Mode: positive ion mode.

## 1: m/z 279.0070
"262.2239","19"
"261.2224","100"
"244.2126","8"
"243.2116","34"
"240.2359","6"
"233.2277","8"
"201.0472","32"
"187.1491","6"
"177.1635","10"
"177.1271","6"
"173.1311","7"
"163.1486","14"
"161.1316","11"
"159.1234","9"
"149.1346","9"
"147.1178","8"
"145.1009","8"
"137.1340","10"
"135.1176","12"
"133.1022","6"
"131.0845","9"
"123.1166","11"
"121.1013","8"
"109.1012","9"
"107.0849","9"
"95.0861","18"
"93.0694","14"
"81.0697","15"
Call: No confident formula. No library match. It comes off at 378 s.

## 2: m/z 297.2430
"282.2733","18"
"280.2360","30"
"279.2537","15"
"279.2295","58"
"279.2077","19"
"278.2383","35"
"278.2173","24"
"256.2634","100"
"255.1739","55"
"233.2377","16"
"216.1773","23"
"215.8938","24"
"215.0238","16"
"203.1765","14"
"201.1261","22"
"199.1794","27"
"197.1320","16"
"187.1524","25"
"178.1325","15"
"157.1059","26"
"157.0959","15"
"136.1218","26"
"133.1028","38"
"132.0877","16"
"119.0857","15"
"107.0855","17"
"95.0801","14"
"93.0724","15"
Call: Best ion formula, uncertain: C18H33O3+. It comes off at 376 s.

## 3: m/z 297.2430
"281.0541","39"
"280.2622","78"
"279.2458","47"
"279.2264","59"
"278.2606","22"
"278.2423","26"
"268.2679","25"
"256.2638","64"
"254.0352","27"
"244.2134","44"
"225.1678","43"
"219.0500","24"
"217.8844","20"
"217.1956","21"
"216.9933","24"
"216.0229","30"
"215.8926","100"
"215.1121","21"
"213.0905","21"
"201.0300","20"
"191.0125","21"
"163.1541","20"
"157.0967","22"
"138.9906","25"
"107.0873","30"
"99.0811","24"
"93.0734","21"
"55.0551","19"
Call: Best ion formula, uncertain: C18H33O3+. It comes off at 375 s.

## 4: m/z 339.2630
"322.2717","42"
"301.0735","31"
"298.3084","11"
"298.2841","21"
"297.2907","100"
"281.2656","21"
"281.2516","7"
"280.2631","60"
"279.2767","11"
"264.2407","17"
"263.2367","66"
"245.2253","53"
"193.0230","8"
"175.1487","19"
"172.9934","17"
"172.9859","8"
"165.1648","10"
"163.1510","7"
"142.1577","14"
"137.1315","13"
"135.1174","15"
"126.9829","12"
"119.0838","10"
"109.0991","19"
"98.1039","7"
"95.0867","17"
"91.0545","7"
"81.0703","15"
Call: Low-mass fragments fit 135.1174 C10H15+, 91.0545 C7H7+, 81.0703 C6H9+. No confident formula. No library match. It comes off at 370 s.

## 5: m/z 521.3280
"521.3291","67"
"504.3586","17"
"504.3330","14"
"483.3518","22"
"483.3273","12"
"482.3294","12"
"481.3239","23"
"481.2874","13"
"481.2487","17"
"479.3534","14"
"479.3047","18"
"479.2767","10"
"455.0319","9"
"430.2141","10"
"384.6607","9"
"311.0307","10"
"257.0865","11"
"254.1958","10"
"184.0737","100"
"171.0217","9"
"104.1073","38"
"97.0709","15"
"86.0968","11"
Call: Low-mass fragments fit 104.1073 C5H14NO+, 86.0968 C5H12N+. No confident formula. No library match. It comes off at 377 s.

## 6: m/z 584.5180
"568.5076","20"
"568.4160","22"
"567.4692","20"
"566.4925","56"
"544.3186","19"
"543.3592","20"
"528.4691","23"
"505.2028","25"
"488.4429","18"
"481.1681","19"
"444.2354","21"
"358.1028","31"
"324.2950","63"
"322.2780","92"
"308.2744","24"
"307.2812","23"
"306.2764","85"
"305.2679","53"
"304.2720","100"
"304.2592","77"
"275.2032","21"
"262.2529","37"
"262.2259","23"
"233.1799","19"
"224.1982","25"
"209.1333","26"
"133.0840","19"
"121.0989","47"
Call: No confident formula. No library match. It comes off at 372 s.

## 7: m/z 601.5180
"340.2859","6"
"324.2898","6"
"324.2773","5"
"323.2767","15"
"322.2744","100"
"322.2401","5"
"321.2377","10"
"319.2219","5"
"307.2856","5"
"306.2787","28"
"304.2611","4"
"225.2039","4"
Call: Candidate ion formulas, none certain: C34H69N2O6+ (score 0.14, explains 59%). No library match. It comes off at 378 s.

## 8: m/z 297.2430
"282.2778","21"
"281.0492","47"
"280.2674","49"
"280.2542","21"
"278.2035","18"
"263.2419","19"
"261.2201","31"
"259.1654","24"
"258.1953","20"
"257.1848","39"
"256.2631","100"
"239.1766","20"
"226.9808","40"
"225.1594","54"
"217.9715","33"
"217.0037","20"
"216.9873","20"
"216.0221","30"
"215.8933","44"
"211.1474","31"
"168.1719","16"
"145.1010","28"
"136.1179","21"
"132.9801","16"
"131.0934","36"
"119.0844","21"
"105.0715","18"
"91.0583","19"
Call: Best ion formula, uncertain: C18H33O3+. It comes off at 375 s.

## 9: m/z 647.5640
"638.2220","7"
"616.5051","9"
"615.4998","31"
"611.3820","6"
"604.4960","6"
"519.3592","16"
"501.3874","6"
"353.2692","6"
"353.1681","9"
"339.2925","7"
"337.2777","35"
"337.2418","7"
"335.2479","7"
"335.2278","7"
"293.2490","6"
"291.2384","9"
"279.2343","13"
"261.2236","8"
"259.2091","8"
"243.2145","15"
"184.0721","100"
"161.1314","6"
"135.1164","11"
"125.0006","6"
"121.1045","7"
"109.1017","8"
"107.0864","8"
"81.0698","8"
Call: Low-mass fragments fit 135.1164 C10H15+, 109.1017 C8H13+, 107.0864 C8H11+, 81.0698 C6H9+. No confident formula. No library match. It comes off at 372 s.

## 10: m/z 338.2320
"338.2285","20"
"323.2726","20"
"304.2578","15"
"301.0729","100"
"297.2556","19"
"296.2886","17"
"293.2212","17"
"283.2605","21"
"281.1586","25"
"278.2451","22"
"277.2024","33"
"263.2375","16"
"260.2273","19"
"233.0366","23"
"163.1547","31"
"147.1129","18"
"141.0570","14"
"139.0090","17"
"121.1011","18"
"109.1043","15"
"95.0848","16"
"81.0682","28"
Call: Low-mass fragments fit 147.1129 C6H15N2O2+, 121.1011 C9H13+. No confident formula. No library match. It comes off at 379 s.

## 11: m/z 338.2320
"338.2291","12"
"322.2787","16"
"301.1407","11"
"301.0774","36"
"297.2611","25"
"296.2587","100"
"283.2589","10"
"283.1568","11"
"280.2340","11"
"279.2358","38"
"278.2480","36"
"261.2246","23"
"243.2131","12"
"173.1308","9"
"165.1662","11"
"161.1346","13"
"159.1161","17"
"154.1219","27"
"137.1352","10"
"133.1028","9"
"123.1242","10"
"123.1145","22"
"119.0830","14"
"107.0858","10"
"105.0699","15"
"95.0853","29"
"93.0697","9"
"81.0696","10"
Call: Low-mass fragments fit 107.0858 C8H11+, 105.0699 C8H9+, 95.0853 C7H11+, 93.0697 C7H9+, 81.0696 C6H9+. No confident formula. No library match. It comes off at 377 s.

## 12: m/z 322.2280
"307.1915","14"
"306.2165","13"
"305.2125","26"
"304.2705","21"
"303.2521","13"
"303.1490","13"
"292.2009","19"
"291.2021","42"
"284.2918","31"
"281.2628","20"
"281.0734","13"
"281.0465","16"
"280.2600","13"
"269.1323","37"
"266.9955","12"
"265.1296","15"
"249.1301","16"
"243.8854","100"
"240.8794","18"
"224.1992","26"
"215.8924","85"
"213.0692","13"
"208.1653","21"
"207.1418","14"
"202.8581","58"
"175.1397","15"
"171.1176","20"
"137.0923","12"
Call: Low-mass fragments fit 171.1176 C13H15+. No confident formula. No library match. It comes off at 369 s.

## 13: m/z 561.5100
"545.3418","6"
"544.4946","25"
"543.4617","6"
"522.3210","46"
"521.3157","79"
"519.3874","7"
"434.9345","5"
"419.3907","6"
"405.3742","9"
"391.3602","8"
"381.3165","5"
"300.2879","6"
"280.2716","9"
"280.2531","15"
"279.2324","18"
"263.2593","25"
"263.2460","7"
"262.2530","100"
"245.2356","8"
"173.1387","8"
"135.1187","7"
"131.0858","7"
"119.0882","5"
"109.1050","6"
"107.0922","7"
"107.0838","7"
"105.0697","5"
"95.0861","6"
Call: Low-mass fragments fit 131.0858 C10H11+, 105.0697 C8H9+, 95.0861 C7H11+. No confident formula. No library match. It comes off at 369 s.

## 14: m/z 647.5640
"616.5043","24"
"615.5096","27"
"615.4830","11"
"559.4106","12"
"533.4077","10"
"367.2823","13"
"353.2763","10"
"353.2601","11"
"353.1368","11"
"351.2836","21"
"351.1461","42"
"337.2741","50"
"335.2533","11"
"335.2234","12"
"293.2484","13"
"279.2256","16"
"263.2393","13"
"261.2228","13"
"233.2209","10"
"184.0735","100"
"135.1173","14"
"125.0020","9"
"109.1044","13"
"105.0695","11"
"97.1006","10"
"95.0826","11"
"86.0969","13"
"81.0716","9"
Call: Low-mass fragments fit 135.1173 C10H15+, 105.0695 C8H9+, 86.0969 C5H12N+. No confident formula. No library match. It comes off at 372 s.

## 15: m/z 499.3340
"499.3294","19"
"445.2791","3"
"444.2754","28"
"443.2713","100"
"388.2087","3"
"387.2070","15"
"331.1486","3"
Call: Neutral losses: C4H8 to 443.2713. Candidate ion formulas, none certain: C33H43N2O2+ (score 0.10, explains 60%). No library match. It comes off at 370 s.

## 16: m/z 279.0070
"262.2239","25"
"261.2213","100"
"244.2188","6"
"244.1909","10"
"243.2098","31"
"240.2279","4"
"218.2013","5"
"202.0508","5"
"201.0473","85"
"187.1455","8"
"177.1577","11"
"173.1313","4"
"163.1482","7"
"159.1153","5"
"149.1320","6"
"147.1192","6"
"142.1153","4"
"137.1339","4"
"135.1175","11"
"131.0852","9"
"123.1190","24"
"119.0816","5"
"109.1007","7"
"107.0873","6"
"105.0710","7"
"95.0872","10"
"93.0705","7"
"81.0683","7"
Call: No confident formula. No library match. It comes off at 379 s.

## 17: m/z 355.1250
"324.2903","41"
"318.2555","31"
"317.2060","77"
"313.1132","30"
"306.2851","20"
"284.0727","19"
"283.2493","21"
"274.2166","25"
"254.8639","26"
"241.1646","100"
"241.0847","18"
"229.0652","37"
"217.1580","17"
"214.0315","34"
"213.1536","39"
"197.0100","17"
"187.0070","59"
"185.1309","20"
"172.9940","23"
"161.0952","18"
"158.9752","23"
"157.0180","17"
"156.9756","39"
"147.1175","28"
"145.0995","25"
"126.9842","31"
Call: Neutral losses: C2H2O to 313.1132. Low-mass fragments fit 147.1175 C11H15+. No confident formula. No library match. It comes off at 379 s.

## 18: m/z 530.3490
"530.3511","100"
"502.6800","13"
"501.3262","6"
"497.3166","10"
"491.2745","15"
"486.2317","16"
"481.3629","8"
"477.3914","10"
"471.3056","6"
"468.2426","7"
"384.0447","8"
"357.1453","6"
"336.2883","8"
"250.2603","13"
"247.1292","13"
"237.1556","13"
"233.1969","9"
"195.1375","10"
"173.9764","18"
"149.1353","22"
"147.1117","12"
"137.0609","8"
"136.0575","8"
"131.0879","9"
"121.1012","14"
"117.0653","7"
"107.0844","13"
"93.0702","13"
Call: Best ion formula, uncertain: C31H48NO6+. It comes off at 370 s.

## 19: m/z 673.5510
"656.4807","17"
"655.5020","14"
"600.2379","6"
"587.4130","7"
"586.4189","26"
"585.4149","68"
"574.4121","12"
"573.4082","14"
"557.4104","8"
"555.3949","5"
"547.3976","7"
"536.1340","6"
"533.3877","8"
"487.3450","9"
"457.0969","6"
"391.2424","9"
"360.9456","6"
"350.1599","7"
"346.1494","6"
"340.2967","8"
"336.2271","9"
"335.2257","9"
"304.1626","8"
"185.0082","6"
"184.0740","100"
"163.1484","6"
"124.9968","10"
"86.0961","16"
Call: Low-mass fragments fit 163.1484 C12H19+, 86.0961 C5H12N+. No confident formula. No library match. It comes off at 375 s.

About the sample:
Sample origin: Lecanicillium psalliotae
MS platform: Xevo TQ MS
Study design: Pure cultures of the hyperparasitic fungus Lecanicillium psalliotae were grown on different solid substrates (oats, brown rice, white rice, coffee) to compare their metabolite profiles. Runs include blanks and a pooled QC.
Sample: strain: H35; medium: brown rice
Dataset: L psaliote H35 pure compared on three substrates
